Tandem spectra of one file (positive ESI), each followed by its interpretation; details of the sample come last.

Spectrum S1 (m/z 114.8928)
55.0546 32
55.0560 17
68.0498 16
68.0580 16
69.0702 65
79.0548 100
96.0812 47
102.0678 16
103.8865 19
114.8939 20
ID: Unassigned. tR 318 s. CE 35.

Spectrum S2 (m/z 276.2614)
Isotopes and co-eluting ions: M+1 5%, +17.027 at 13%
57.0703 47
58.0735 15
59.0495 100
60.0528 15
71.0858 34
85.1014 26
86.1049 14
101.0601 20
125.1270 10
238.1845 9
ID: Likely formula C16H34O3 ([M+H]+, ion C16H35O3+). What was isolated is the M+1 isotope of that ion. (p = 0.91). tR 322 s. CE 35.

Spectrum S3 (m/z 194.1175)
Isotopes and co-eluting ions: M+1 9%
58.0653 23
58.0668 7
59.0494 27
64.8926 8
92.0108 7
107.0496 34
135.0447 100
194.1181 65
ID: Likely formula C11H16NO2 ([M]+, ion C11H16NO2+). (p = 0.85). tR 321 s. CE 35.
Ranked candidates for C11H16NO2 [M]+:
- (4-carboxyphenyl)methyl-trimethylazanium, C[N+](C)(C)Cc1ccc(C(=O)O)cc1 55%
- (3-carboxyphenyl)methyl-trimethylazanium, C[N+](C)(C)Cc1cccc(C(=O)O)c1 6%
- something else 39%
Peak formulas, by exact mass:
- 194.1181 precursor
- 135.0447 C8H7O2+
- 107.0496 C7H7O+
- 59.0494 C3H7O+
- 58.0653 C3H8N+

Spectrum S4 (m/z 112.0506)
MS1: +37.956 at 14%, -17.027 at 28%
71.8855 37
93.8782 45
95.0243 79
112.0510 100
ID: Likely formula C4H5N3O ([M+H]+, ion C4H6N3O+). tR 324 s. CE 35.

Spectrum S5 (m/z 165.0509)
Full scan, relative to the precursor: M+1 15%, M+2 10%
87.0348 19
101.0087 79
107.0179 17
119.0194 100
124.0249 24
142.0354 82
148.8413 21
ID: Likely magnesium adduct ion: MgC6H9N2O2+. (p = 0.65). tR 321 s. CE 35.

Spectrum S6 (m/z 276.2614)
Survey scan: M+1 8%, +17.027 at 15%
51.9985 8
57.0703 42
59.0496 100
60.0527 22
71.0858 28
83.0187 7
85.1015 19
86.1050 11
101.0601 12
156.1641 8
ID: Likely formula C16H34O3 ([M+H]+, ion C16H35O3+). What was isolated is the M+1 isotope of that ion. (p = 0.89). tR 317 s. CE 35.

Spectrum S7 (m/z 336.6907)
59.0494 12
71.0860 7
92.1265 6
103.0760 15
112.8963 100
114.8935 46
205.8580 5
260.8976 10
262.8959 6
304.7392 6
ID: Likely inorganic or metal-containing ion. (p = 0.80) The spectrum may be mixed. tR 315 s. CE 35.

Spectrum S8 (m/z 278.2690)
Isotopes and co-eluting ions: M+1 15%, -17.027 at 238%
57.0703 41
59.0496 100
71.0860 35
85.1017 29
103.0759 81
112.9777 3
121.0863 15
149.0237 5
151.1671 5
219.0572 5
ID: Tentatively 1-[2-(2-methoxyethoxy)ethoxy]decane, CCCCCCCCCCOCCOCCOC or a related isomer (C15H32O3, [M+NH4]+). Class: Organooxygen compounds. (p = 0.52). tR 317 s. CE 35.
Ranked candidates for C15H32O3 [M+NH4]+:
- 1-[2-(2-methoxyethoxy)ethoxy]decane, CCCCCCCCCCOCCOCCOC 52%
- 2-(1-decoxypropan-2-yloxy)ethanol, CCCCCCCCCCOCC(C)OCCO 4%
- something else 44%
Peak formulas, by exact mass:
- 121.0863 C5H13O3+
- 103.0759 C5H11O2+
- 85.1017 C6H13+
- 71.0860 C5H11+
- 59.0496 C3H7O+
- 57.0703 C4H9+

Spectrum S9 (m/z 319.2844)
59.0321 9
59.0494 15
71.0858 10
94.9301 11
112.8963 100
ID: Unknown. The spectrum may be mixed. tR 315 s. CE 35.

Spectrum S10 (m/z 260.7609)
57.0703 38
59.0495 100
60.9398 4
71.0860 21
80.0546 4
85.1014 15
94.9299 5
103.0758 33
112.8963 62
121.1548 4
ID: Unassigned. The spectrum may be mixed. tR 315 s. CE 35.

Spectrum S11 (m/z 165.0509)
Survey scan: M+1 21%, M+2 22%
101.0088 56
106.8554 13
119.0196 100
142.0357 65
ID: Likely magnesium adduct ion: MgC6H9N2O2+. (p = 0.65). tR 326 s. CE 35.

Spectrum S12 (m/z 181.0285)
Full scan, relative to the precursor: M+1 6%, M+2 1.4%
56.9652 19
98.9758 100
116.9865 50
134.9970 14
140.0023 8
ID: Likely inorganic or metal-containing ion. (p = 0.80). tR 317 s. CE 35.

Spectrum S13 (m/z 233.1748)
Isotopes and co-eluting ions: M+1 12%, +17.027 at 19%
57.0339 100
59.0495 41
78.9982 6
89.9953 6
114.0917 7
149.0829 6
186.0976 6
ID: Tentative composition C12H25O4+. (p = 0.85). tR 317 s. CE 35.
Ranked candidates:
- 3-[3-(3-prop-2-enoxypropoxy)propoxy]propan-1-ol, C=CCOCCCOCCCOCCCO as [M+H]+ 11%
- Tetrapropylene glycol, CC(O)COC(C)COC(C)COC(C)CO as [M+H-H2O]+ 5%
- something else 84%
Peak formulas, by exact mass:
- 59.0495 C3H7O+
- 57.0339 C3H5O+

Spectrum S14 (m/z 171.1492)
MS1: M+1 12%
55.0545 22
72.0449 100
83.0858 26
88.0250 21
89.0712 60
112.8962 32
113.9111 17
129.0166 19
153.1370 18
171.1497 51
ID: Tentatively 3-Cyclohexyl-1,1-dimethylurea, CN(C)C(=O)NC1CCCCC1 (C9H18N2O, [M+H]+). (p = 0.58). tR 320 s. CE 35.
Ranked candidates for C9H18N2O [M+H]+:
- 3-Cyclohexyl-1,1-dimethylurea, CN(C)C(=O)NC1CCCCC1 58%
- N,N,4,4,6-pentamethyl-5,6-dihydro-1,3-oxazin-2-amine, CC1CC(C)(C)N=C(N(C)C)O1 5%
- something else 37%
Peak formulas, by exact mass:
- 171.1497 precursor
- 89.0712 C3H9N2O+
- 83.0858 C6H11+
- 72.0449 C3H6NO+
- 55.0545 C4H7+

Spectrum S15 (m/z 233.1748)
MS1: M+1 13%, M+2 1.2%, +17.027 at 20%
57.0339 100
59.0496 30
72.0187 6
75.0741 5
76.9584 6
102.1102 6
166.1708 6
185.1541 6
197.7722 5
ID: Tentative composition C12H25O4+. (p = 0.90). tR 327 s. CE 35.
Peak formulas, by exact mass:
- 185.1541 C11H21O2+
- 59.0496 C3H7O+
- 57.0339 C3H5O+

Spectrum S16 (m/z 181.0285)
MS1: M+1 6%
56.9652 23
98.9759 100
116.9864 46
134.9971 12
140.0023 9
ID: Likely inorganic or metal-containing ion. (p = 0.80). tR 322 s. CE 35.

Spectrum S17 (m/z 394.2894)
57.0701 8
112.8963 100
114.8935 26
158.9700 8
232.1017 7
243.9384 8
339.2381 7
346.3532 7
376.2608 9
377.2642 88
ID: Tentative composition C21H37N4O3+. What was isolated is the M+1 isotope of that ion. The spectrum may be mixed. tR 323 s. CE 35.

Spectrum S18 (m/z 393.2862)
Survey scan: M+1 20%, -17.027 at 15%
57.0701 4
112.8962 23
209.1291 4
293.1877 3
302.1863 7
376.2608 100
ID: Tentatively CC(C)(C)C(=O)Nc1cc(NC(=O)C(C)(C)C)cc(NC(=O)C(C)(C)C)c1 or a related isomer (C21H33N3O3, [M+NH4]+). Class: Benzene and substituted derivatives. (p = 0.51). tR 318 s. CE 35.
Ranked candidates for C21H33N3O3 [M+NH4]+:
- CC(C)(C)C(=O)Nc1cc(NC(=O)C(C)(C)C)cc(NC(=O)C(C)(C)C)c1 36%
- something else 64%
Peak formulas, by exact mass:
- 376.2608 C21H34N3O3+
- 57.0701 C4H9+

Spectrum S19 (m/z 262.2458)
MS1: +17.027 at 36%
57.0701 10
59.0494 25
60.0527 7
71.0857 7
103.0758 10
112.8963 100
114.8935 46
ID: Ion formula C15H33O3+; adduct and structure open. What was isolated is the M+1 isotope of that ion. tR 320 s. CE 35.

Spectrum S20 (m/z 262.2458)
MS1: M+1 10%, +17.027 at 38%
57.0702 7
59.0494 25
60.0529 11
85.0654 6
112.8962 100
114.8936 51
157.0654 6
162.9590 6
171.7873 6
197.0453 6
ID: Ion formula C15H33O3+; adduct and structure open. What was isolated is the M+1 isotope of that ion. tR 325 s. CE 35.

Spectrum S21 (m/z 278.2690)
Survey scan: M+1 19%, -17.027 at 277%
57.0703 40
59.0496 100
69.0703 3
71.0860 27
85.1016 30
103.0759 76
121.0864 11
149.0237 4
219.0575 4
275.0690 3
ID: Tentatively 1-[2-(2-methoxyethoxy)ethoxy]decane, CCCCCCCCCCOCCOCCOC or a related isomer (C15H32O3, [M+NH4]+). Class: Organooxygen compounds. (p = 0.52). tR 322 s. CE 35.
Ranked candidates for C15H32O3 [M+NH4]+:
- 1-[2-(2-methoxyethoxy)ethoxy]decane, CCCCCCCCCCOCCOCCOC 52%
- 2-(1-decoxypropan-2-yloxy)ethanol, CCCCCCCCCCOCC(C)OCCO 4%
- something else 44%
Peak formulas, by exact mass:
- 121.0864 C5H13O3+
- 103.0759 C5H11O2+
- 85.1016 C6H13+
- 71.0860 C5H11+
- 59.0496 C3H7O+
- 57.0703 C4H9+

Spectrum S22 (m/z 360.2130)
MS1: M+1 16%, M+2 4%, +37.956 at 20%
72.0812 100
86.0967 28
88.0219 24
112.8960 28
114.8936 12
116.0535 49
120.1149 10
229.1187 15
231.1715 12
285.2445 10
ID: Likely formula C16H29N3O6 ([M+H]+, ion C16H30N3O6+). (p = 0.85). tR 325 s. CE 35.
Peak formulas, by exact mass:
- 231.1715 C11H23N2O3+
- 229.1187 C10H17N2O4+
- 86.0967 C5H12N+
- 72.0812 C4H10N+

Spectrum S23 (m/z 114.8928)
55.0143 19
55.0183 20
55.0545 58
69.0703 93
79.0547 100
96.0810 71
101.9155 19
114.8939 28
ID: No annotation. tR 324 s. CE 35.

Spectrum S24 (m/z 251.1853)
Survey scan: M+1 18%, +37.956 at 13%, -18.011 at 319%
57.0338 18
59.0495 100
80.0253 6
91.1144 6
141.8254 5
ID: Tentatively Tetrapropylene glycol, CC(O)COC(C)COC(C)COC(C)CO (C12H26O5, [M+H]+). Class: Organooxygen compounds. (p = 0.56). tR 325 s. CE 35.
Ranked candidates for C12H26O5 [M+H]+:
- Tetrapropylene glycol, CC(O)COC(C)COC(C)COC(C)CO 56%
- CC(O)COC(C)COCC(C)OCC(C)O 9%
- CCC(O)OC(C)COCC(C)OC(O)CC 5%
- something else 30%
Peak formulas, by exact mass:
- 59.0495 C3H7O+
- 57.0338 C3H5O+

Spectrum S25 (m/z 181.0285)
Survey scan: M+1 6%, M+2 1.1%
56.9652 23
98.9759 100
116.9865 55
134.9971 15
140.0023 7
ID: Likely inorganic or metal-containing ion. (p = 0.80). tR 327 s. CE 35.

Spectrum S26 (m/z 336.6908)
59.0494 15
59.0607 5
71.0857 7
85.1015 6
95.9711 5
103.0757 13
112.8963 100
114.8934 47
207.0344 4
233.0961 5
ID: Likely inorganic or metal-containing ion. (p = 0.80). tR 326 s. CE 35.

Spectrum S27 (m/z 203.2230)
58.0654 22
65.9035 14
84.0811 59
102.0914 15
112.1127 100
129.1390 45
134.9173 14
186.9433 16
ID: Tentative composition C10H27N4+. This spectrum alone may not be enough to confirm it. The spectrum may be mixed. tR 322 s. CE 35.

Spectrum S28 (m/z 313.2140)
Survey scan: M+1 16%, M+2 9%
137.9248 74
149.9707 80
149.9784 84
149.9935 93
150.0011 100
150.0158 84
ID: Ion formula C16H34KO3+; adduct and structure open. Another ion of the same compound would help confirm this. Much of the strong signal is not assigned to this ion. tR 323 s. CE 35.

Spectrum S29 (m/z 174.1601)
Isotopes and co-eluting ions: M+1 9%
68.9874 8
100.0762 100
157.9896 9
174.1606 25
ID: Likely formula C8H19N3O ([M+H]+, ion C8H20N3O+). (p = 0.72). tR 322 s. CE 35.
Peak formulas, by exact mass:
- 174.1606 precursor
- 100.0762 C5H10NO+

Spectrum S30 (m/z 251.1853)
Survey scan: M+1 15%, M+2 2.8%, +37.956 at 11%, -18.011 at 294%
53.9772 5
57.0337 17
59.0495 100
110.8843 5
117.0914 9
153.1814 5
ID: Tentatively Tetrapropylene glycol, CC(O)COC(C)COC(C)COC(C)CO or a related isomer (C12H26O5, [M+H]+). Class: Organooxygen compounds. (p = 0.51). tR 318 s. CE 35.
Ranked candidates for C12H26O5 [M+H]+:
- Tetrapropylene glycol, CC(O)COC(C)COC(C)COC(C)CO 38%
- CC(O)COCC(C)OC(C)COCC(C)O 7%
- 1-[2-[2-(2-hydroxypropoxy)propoxy]propoxy]propan-2-ol, CC(O)COCC(C)OCC(C)OCC(C)O 6%
- 3-[3-[3-(3-hydroxypropoxy)propoxy]propoxy]propan-1-ol, OCCCOCCCOCCCOCCCO 4%
- something else 45%
Peak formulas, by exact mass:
- 117.0914 C6H13O2+
- 59.0495 C3H7O+
- 57.0337 C3H5O+

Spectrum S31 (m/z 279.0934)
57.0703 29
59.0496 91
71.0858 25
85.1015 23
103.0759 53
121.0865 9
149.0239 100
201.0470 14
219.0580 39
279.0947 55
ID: Tentative composition C18H16OP+. The spectrum may be mixed. tR 315 s. CE 35.

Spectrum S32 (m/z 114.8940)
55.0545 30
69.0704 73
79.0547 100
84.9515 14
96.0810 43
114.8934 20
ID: No annotation. tR 315 s. CE 35.

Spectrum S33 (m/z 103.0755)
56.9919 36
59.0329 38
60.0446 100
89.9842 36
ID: Ion formula C5H11O2+; adduct and structure open. Possibly formed in the source. Much of the strong signal is not assigned to this ion. tR 321 s. CE 35.

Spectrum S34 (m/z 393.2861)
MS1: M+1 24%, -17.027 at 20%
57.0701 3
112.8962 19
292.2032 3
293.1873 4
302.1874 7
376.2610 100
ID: Tentatively CC(C)(C)C(=O)Nc1cc(NC(=O)C(C)(C)C)cc(NC(=O)C(C)(C)C)c1 or a related isomer (C21H33N3O3, [M+NH4]+). Class: Benzene and substituted derivatives. (p = 0.51). tR 323 s. CE 35.
Ranked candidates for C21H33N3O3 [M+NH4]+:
- CC(C)(C)C(=O)Nc1cc(NC(=O)C(C)(C)C)cc(NC(=O)C(C)(C)C)c1 36%
- something else 64%
Peak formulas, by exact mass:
- 376.2610 C21H34N3O3+
- 293.1873 C16H25N2O3+

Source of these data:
Organism: Vibrio cholerae
Instrument: Thermo Fusion Orbitrap
Study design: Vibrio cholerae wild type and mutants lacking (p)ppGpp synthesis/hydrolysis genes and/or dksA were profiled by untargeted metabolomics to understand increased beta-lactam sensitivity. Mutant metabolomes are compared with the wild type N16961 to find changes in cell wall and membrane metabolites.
Material: bacterial cells
Method: hilic pos
Strain: N16961 background
Sample: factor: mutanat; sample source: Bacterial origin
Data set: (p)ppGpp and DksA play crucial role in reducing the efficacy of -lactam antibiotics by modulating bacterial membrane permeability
